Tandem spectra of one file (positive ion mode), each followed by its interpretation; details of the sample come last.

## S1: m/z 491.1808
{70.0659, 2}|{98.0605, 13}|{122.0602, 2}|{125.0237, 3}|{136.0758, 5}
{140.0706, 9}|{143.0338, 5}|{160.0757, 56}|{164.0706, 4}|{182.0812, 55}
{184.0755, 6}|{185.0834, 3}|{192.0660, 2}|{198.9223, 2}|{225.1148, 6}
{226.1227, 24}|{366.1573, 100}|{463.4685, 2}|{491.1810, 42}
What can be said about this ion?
Ion C27H27N2O7+, likely [M+H]+ of C27H26N2O7; structure open. Estimated probability 0.85. RT = 926 s.
Peak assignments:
98.0605 C5H8NO+
136.0758 C8H10NO+
140.0706 C7H10NO2+
143.0338 C6H7O4+
160.0757 C10H10NO+
182.0812 C9H12NO3+
184.0755 C12H10NO+
226.1227 C15H16NO+
366.1573 C21H22N2O4+•
491.1810 C27H27N2O7+ precursor

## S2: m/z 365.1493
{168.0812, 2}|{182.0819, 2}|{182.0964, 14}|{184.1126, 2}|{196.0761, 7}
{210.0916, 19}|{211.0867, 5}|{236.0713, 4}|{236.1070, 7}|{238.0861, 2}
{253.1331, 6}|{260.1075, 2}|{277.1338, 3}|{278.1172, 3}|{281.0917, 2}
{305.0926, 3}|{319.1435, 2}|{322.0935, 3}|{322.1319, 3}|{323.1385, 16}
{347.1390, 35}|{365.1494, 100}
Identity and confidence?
Ion C21H21N2O4+, likely [M+H]+ of C21H20N2O4; structure open. Estimated probability 0.88. RT = 927 s.
Peak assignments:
168.0812 C12H10N+ (C9H11NO4 lost)
182.0819 C9H12NO3+ (C12H9NO lost)
182.0964 C13H12N+ (C8H9NO4 lost)
184.1126 C13H14N+ (C8H7NO4 lost)
196.0761 C13H10NO+ (C8H11NO3 lost)
210.0916 C14H12NO+ (C7H9NO3 lost)
211.0867 C13H11N2O+ (C8H10O3 lost)
236.0713 C15H10NO2+ (C6H11NO2 lost)
236.1070 C16H14NO+ (C5H7NO3 lost)
238.0861 C15H12NO2+ (C6H9NO2 lost)
253.1331 C16H17N2O+ (C5H4O3 lost)
260.1075 C18H14NO+ (C3H7NO3 lost)
277.1338 C18H17N2O+ (C3H4O3 lost)
278.1172 C18H16NO2+ (C3H5NO2 lost)
281.0917 C16H13N2O3+ (C5H8O lost)
305.0926 C18H13N2O3+ (C3H8O lost)
347.1390 C21H19N2O3+ (H2O lost)
365.1494 C21H21N2O4+ precursor

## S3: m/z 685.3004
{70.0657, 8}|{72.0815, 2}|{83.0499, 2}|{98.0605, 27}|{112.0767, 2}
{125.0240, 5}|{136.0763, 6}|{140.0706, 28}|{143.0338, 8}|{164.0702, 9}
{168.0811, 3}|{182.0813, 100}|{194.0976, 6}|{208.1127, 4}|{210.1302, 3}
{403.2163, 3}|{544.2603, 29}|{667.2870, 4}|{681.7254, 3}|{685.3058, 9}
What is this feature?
By mass alone: 140.0706 C7H10NO2+, 136.0763 C8H10NO+, 98.0605 C5H8NO+, 70.0657 C4H8N+. No confident formula. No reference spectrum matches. RT = 928 s

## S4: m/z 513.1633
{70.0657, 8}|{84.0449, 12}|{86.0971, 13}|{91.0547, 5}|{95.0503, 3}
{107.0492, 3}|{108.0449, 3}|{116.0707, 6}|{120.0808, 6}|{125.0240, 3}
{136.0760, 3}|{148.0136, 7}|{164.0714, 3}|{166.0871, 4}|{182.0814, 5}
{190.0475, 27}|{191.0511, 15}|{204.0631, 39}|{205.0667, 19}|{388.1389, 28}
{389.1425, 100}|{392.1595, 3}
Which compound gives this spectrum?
Ion formula probably C27H26N2NaO7+. This ion alone may not settle the call. RT = 938 s

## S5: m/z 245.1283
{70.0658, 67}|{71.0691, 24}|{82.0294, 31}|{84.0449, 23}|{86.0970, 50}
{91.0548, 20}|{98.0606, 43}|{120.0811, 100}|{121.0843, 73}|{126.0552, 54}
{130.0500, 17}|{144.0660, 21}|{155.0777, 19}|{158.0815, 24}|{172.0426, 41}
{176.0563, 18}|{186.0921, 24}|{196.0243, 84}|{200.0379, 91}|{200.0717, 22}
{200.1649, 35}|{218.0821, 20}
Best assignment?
Ion C14H17N2O2+, likely [M+H]+ of C14H16N2O2; structure open. Some main peaks are unassigned, so the spectrum may be mixed. RT = 943 s

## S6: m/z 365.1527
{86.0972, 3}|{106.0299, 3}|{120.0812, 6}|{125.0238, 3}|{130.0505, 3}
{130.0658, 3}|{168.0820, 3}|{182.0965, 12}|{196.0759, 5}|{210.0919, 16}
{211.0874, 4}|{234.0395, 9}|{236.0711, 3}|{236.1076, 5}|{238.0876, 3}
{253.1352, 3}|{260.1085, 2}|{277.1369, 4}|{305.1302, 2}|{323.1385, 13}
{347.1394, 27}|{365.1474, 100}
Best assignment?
By mass alone: 130.0658 C9H8N+, 130.0505 C5H8NO3+, 125.0238 C6H5O3+, 120.0812 C8H10N+. No confident formula. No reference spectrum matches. RT = 944 s

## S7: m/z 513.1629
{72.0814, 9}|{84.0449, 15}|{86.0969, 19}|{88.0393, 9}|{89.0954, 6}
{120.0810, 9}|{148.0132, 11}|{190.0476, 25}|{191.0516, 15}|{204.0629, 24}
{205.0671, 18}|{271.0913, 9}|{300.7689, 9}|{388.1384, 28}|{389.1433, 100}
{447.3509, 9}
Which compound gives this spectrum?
Ion formula probably C27H26N2NaO7+. This ion alone may not settle the call. RT = 944 s

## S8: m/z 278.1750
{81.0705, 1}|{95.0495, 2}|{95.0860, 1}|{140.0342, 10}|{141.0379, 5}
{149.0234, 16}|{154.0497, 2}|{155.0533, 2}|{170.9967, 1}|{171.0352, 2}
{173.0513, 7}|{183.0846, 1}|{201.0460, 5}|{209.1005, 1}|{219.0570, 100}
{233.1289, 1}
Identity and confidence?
Ion formula probably C16H24NO3+. Some main peaks are unassigned, so the spectrum may be mixed. RT = 945 s

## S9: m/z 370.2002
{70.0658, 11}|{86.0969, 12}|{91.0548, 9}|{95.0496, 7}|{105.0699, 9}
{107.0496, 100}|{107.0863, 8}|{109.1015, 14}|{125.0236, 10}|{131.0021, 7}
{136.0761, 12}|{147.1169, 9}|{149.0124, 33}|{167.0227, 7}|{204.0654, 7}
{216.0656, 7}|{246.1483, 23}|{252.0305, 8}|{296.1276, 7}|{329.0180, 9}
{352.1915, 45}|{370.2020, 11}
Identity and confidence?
By mass alone: 147.1169 C11H15+, 136.0761 C8H10NO+, 125.0236 C6H5O3+, 109.1015 C8H13+, 107.0496 C7H7O+, 105.0699 C8H9+, 95.0496 C6H7O+, 91.0548 C7H7+, 86.0969 C5H12N+. No confident formula. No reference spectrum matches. RT = 951 s

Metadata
Species named by the depositors: Streptomyces
Instrument: Q Exactive
Sample: genotype: wild type; extract: methanol
Data set: Comparative genomics metabolomics analysis of Streptomyces species
Keywords: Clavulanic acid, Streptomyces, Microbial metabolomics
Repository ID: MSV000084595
